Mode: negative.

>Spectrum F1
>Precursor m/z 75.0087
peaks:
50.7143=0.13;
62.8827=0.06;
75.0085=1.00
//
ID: The ion is C2H3O3-. A better scan would help confirm this. It comes off at 14.6 min. CE 35.

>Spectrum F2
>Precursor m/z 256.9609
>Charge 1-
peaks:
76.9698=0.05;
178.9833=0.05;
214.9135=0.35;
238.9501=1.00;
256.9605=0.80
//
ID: Likely inorganic or metal-containing ion. (p = 0.80). It comes off at 14.6 min. CE 35.

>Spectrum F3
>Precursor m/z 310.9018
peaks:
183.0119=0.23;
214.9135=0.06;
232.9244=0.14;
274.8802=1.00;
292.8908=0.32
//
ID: Losses from the precursor: H2O to 292.8908, 2 H2O to 274.8802. It comes off at 14.7 min. CE 35.

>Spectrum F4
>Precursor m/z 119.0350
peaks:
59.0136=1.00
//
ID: Losses from the precursor: C2H4O2 to 59.0136. The ion is C4H7O4-. (p = 1.00) The spectrum may be mixed. It comes off at 14.7 min. CE 35.

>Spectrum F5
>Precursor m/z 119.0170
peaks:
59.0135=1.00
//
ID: Ion C4H7O2S-, likely [M-H]- of C4H8O2S; structure open. (p = 0.89). It comes off at 14.7 min. CE 35.
Ranked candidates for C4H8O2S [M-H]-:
3-(Methylthio)propionic acid, CSCCC(=O)O (0.16)
2-sulfanylethyl acetate, CC(=O)OCCS (0.03)
none of these (0.81)

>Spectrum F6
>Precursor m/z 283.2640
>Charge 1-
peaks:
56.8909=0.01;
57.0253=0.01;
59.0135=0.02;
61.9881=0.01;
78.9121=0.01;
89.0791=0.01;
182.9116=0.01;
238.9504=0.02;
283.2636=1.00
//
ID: Best ion formula, uncertain: C18H35O2-. It comes off at 14.7 min. CE 35.

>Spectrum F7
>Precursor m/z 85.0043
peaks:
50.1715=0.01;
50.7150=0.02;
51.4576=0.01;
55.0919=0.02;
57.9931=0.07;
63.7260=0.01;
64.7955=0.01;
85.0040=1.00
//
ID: Losses from the precursor: HCN to 57.9931. The ion is C2HN2O2-. A better scan would help confirm this. It comes off at 14.7 min. CE 35.

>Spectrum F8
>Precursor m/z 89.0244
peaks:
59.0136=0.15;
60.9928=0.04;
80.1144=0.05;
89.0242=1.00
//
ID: Losses from the precursor: C2H4 to 60.9928, CH2O to 59.0136. Ion C3H5O3-, likely [M-H]- of C3H6O3; structure open. (p = 0.77). It comes off at 14.7 min. CE 35.
Ranked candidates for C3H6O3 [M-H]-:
oxetane-2,2-diol, OC1(O)CCO1 (0.07)
3-hydroxypropionic acid, O=C(O)CCO (0.06)
Methoxyacetic acid, COCC(=O)O (0.03)
3-(hydroxymethyl)oxiran-2-ol, OCC1OC1O (0.03)
none of these (0.81)

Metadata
Organism: Homo sapiens
Instrument: Thermo Orbitrap Fusion Lumos Tribrid
Clinical group: leukemia
Method: HILIC negative mode
Material: pre-infusion CD19 CAR-T cells
This injection: outcome: Long term responders; sample source: CAR-T cells
Project: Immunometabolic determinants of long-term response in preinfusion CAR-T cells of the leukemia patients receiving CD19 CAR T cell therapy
